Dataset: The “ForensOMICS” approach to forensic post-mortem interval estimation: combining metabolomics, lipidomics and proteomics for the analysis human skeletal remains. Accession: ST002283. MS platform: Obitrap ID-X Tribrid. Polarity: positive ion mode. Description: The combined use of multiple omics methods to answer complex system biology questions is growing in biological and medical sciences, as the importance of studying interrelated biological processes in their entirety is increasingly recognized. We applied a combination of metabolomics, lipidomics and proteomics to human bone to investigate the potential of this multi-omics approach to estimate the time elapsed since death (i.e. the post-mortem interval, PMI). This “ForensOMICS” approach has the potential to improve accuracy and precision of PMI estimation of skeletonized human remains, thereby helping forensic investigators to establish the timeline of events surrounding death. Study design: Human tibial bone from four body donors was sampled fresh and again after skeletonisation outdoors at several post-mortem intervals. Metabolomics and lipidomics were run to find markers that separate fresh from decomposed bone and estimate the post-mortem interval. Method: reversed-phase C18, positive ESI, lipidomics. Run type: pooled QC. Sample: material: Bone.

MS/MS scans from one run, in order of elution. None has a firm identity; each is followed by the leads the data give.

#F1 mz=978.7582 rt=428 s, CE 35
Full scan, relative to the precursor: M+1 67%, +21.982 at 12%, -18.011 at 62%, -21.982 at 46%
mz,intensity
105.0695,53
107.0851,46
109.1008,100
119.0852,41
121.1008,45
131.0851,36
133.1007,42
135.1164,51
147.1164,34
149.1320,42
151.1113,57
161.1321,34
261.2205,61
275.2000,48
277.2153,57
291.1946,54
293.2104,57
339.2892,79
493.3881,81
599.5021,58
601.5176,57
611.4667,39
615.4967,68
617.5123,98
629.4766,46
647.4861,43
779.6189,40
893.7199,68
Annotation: Small ions: 161.1321 C12H17+, 151.1113 C10H15O+, 149.1320 C11H17+, 147.1164 C11H15+, 135.1164 C10H15+, 133.1007 C10H13+, 131.0851 C10H11+, 121.1008 C9H13+, 119.0852 C9H11+, 109.1008 C8H13+, 107.0851 C8H11+, 105.0695 C8H9+.

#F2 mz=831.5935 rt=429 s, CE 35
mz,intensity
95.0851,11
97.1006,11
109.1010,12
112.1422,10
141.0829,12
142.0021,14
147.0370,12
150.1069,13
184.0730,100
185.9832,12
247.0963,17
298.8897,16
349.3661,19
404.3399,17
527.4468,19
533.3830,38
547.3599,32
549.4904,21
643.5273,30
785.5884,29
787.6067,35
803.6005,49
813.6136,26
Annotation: Neutral losses: CH2O2 to 785.5884. Small ions: 109.1010 C8H13+, 97.1006 C7H13+, 95.0851 C7H11+.

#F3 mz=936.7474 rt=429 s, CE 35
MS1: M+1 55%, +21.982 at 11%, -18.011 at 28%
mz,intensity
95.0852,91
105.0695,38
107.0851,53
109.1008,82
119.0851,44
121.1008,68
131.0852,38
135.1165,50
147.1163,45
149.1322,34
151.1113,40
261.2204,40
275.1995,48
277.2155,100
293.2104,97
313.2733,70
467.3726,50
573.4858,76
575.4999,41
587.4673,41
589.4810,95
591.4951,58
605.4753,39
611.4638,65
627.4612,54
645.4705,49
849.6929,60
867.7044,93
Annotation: Best ion formula, uncertain: C55H102NO10+.
Peaks: 95.0852 = C7H11+ | 105.0695 = C8H9+ | 107.0851 = C8H11+ | 109.1008 = C8H13+ | 119.0851 = C9H11+ | 121.1008 = C9H13+ | 131.0852 = C10H11+ | 135.1165 = C10H15+ | 147.1163 = C11H15+ | 149.1322 = C11H17+ | 151.1113 = C10H15O+ | 261.2204 = C18H29O+ | 275.1995 = C18H27O2+ | 277.2155 = C18H29O2+ | 293.2104 = C18H29O3+ | 313.2733 = C19H37O3+ | 467.3726 = C28H51O5+ | 573.4858 = C37H65O4+ | 575.4999 = C37H67O4+ | 587.4673 = C37H63O5+ | 589.4810 = C37H65O5+ | 591.4951 = C37H67O5+ | 605.4753 = C37H65O6+

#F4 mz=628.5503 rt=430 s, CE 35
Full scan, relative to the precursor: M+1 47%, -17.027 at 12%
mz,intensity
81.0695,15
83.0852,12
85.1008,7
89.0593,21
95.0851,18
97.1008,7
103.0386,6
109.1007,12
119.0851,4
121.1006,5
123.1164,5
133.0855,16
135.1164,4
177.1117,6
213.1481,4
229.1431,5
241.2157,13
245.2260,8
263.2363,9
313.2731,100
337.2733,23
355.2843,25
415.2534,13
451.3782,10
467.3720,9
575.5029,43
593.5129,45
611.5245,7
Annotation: C37H74NO6+; most likely C37H70O6 as [M+NH4]+. No structure assigned.
Peaks: 81.0695 = C6H9+ | 83.0852 = C6H11+ | 85.1008 = C6H13+ | 95.0851 = C7H11+ | 97.1008 = C7H13+ | 103.0386 = C4H7O3+ | 109.1007 = C8H13+ | 121.1006 = C9H13+ | 123.1164 = C9H15+ | 213.1481 = C12H21O3+ | 229.1431 = C12H21O4+ | 241.2157 = C15H29O2+ | 245.2260 = C18H29+ | 263.2363 = C18H31O+ | 313.2731 = C19H37O3+ | 337.2733 = C21H37O3+ | 355.2843 = C21H39O4+ | 575.5029 = C37H67O4+ (loss of 2 H2O + NH3) | 593.5129 = C37H69O5+ (loss of H2O + NH3) | 611.5245 = C37H71O6+ (loss of NH3)

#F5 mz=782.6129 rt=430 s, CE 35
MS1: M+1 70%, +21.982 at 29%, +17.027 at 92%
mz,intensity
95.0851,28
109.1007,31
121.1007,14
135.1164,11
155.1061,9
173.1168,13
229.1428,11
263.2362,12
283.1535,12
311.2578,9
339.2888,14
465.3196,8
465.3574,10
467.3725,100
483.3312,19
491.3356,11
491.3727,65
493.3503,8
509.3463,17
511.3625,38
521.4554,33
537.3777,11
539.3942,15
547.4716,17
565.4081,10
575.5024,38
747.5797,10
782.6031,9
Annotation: Best ion formula, uncertain: C45H84NO9+.
Peaks: 95.0851 = C7H11+ | 109.1007 = C8H13+ | 121.1007 = C9H13+ | 135.1164 = C10H15+ | 155.1061 = C9H15O2+ | 173.1168 = C9H17O3+ | 229.1428 = C12H21O4+ | 263.2362 = C18H31O+ | 283.1535 = C15H23O5+ | 311.2578 = C19H35O3+ | 339.2888 = C21H39O3+ | 465.3196 = C27H45O6+ | 465.3574 = C28H49O5+ | 467.3725 = C28H51O5+ | 483.3312 = C27H47O7+ | 491.3727 = C30H51O5+ | 493.3503 = C29H49O6+ | 509.3463 = C29H49O7+ | 511.3625 = C29H51O7+ | 521.4554 = C33H61O4+ | 537.3777 = C31H53O7+ | 539.3942 = C31H55O7+ | 547.4716 = C35H63O4+ | 565.4081 = C33H57O7+ | 575.5024 = C37H67O4+ | 782.6031 = precursor

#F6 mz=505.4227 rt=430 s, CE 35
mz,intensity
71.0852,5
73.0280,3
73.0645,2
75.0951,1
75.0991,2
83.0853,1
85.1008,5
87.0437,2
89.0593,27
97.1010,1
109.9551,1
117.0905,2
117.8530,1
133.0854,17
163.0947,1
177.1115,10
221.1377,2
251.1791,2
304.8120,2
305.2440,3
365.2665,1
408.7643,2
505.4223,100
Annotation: Small ions: 133.0854 C6H13O3+, 117.0905 C6H13O2+, 97.1010 C7H13+, 89.0593 C4H9O2+, 87.0437 C4H7O2+, 85.1008 C6H13+, 83.0853 C6H11+, 73.0645 C4H9O+, 73.0280 C3H5O2+, 71.0852 C5H11+. The spectrum may be mixed.

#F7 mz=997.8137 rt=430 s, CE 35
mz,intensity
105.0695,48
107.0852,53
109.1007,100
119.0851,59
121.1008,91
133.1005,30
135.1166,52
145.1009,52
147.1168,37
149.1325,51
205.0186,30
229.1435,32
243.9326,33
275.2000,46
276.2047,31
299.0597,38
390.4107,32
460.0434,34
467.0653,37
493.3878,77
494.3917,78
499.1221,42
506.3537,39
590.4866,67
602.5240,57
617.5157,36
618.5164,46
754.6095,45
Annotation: Small ions: 149.1325 C11H17+, 147.1168 C11H15+, 145.1009 C11H13+, 135.1166 C10H15+, 133.1005 C10H13+, 121.1008 C9H13+, 119.0851 C9H11+, 109.1007 C8H13+, 107.0852 C8H11+, 105.0695 C8H9+. The spectrum may be mixed.

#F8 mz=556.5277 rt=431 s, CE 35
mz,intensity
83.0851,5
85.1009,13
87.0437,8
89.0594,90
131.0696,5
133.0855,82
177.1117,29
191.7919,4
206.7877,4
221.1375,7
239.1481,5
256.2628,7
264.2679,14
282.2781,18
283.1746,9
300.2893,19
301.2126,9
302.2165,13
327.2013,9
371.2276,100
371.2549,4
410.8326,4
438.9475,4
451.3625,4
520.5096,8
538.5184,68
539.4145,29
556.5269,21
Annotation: Best ion formula, uncertain: C34H70NO4+. The spectrum may be mixed.
Peaks: 83.0851 = C6H11+ | 85.1009 = C6H13+ | 87.0437 = C4H7O2+ | 131.0696 = C6H11O3+ | 256.2628 = C16H34NO+ | 264.2679 = C18H34N+ | 282.2781 = C18H36NO+ | 300.2893 = C18H38NO2+ | 538.5184 = C34H68NO3+ (loss of H2O) | 556.5269 = precursor

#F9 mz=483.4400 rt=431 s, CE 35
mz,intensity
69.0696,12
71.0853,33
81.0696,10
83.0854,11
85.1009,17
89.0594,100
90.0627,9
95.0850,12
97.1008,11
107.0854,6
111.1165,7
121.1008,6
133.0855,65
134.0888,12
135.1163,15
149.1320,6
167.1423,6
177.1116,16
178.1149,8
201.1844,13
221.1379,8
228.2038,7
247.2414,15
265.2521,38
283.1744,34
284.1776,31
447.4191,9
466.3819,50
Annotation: Best ion formula, uncertain: C30H59O4+. The call may need more than this one scan. The spectrum may be mixed.
Ranked candidates for C30H58O4 [M+H]+: 10-dodecanoyloxyoctadecanoic acid, CCCCCCCCCCCC(=O)OC(CCCCCCCC)CCCCCCCCC(=O)O, p=9% | 12-dodecanoyloxyoctadecanoic acid, CCCCCCCCCCCC(=O)OC(CCCCCC)CCCCCCCCCCC(=O)O, p=4% | other, p=87%
Peaks: 69.0696 = C5H9+ | 71.0853 = C5H11+ | 81.0696 = C6H9+ | 83.0854 = C6H11+ | 85.1009 = C6H13+ | 95.0850 = C7H11+ | 97.1008 = C7H13+ | 107.0854 = C8H11+ | 111.1165 = C8H15+ | 121.1008 = C9H13+ | 135.1163 = C10H15+ | 149.1320 = C11H17+ | 167.1423 = C11H19O+ | 201.1844 = C12H25O2+ | 247.2414 = C18H31+ | 265.2521 = C18H33O+ | 447.4191 = C30H55O2+ (loss of 2 H2O)

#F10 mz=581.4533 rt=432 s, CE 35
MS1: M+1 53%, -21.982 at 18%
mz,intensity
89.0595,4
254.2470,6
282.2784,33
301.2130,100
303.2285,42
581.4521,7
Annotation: Best ion formula, uncertain: C36H62NaO4+. The call may need more than this one scan.
Ranked candidates for C36H62O4 [M+Na]+: FAHFA 18:2/18:2, CCCCCC=CCC=CCCCCCCCC(=O)OC(C=CCC=CCCCCC)CCCCCCC(=O)O, p=14% | CCCCCC=CCC=CCCCCCCCC(=O)OC(C=CC=CCCCCCCCC(=O)O)CCCCC, p=8% | CCCCCC=CCC=CCCCCCCCC(=O)OC(CC=CCC=CCCCCCCCC(=O)O)CCC, p=3% | other, p=75%
Peaks: 301.2130 = C18H30NaO2+ | 303.2285 = C18H32NaO2+ | 581.4521 = precursor

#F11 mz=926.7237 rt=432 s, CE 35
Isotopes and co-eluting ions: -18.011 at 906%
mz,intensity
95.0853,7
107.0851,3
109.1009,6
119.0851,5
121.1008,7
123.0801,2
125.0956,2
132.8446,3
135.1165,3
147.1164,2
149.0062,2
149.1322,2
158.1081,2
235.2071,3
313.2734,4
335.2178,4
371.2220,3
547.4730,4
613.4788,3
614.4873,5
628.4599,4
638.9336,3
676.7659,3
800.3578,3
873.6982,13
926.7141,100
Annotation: Small ions: 149.1322 C11H17+, 147.1164 C11H15+, 135.1165 C10H15+, 125.0956 C8H13O+, 123.0801 C8H11O+, 121.1008 C9H13+, 119.0851 C9H11+, 109.1009 C8H13+, 107.0851 C8H11+, 95.0853 C7H11+.

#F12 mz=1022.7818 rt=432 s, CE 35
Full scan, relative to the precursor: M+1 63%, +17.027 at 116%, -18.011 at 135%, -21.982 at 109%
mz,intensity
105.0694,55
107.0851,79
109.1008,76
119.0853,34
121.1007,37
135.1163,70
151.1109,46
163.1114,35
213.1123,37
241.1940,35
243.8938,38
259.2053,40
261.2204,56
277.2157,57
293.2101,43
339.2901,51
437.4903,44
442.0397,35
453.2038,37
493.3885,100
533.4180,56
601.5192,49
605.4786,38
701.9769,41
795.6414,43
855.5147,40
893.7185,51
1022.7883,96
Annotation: Small ions: 163.1114 C11H15O+, 151.1109 C10H15O+, 135.1163 C10H15+, 121.1007 C9H13+, 119.0853 C9H11+, 109.1008 C8H13+, 107.0851 C8H11+, 105.0694 C8H9+.

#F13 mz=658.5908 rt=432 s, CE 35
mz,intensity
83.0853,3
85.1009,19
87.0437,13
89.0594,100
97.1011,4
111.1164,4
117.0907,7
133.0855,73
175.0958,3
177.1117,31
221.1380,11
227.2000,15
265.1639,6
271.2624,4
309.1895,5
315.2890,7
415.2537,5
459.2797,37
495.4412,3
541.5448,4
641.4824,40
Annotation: Small ions: 133.0855 C6H13O3+, 117.0907 C6H13O2+, 89.0594 C4H9O2+, 87.0437 C4H7O2+, 85.1009 C6H13+. The spectrum may be mixed.

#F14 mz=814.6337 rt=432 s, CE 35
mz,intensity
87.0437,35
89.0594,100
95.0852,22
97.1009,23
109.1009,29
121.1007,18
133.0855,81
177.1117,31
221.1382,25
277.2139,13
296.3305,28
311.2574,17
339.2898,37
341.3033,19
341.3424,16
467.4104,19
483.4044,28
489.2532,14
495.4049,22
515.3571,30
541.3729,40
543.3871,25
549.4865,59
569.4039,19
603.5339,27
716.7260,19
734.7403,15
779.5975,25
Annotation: Small ions: 133.0855 C6H13O3+, 121.1007 C9H13+, 109.1009 C8H13+, 97.1009 C7H13+, 95.0852 C7H11+, 89.0594 C4H9O2+, 87.0437 C4H7O2+. The spectrum may be mixed.

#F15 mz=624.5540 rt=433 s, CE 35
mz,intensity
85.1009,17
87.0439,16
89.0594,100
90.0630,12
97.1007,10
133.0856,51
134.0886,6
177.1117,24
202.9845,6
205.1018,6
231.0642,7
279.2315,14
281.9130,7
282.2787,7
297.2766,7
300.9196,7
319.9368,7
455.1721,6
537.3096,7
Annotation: Small ions: 133.0856 C6H13O3+, 97.1007 C7H13+, 89.0594 C4H9O2+, 87.0439 C4H7O2+, 85.1009 C6H13+. The spectrum may be mixed.

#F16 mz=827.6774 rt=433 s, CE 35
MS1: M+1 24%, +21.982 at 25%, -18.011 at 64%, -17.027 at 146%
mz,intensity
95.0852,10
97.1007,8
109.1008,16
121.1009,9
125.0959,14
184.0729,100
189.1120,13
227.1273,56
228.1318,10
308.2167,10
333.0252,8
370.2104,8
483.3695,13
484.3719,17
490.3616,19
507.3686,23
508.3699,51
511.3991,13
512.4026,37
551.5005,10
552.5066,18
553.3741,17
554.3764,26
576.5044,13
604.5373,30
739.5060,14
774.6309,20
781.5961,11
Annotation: Small ions: 125.0959 C8H13O+, 121.1009 C9H13+, 109.1008 C8H13+, 97.1007 C7H13+, 95.0852 C7H11+.

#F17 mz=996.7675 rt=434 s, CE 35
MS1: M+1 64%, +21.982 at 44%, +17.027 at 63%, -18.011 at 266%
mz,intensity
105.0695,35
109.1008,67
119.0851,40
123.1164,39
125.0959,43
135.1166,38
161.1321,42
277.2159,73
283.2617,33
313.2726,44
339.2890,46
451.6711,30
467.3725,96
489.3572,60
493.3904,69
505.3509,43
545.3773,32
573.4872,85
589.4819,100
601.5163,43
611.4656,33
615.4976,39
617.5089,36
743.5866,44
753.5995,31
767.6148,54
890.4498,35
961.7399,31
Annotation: Small ions: 161.1321 C12H17+, 135.1166 C10H15+, 125.0959 C8H13O+, 123.1164 C9H15+, 119.0851 C9H11+, 109.1008 C8H13+, 105.0695 C8H9+.

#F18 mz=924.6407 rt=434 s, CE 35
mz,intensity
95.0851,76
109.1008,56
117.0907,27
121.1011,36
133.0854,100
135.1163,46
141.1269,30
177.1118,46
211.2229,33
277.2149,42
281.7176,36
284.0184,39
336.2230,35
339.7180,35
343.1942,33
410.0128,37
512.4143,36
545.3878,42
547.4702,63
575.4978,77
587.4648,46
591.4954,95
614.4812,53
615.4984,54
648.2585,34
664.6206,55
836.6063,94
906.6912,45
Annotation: Small ions: 141.1269 C9H17O+, 135.1163 C10H15+, 133.0854 C6H13O3+, 121.1011 C9H13+, 117.0907 C6H13O2+, 109.1008 C8H13+, 95.0851 C7H11+. The spectrum may be mixed.

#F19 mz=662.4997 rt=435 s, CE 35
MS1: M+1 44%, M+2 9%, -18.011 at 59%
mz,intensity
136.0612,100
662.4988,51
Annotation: Best ion formula, uncertain: C40H64N5O3+. A better scan would help confirm this.
Peaks: 136.0612 = C5H6N5+ | 662.4988 = precursor
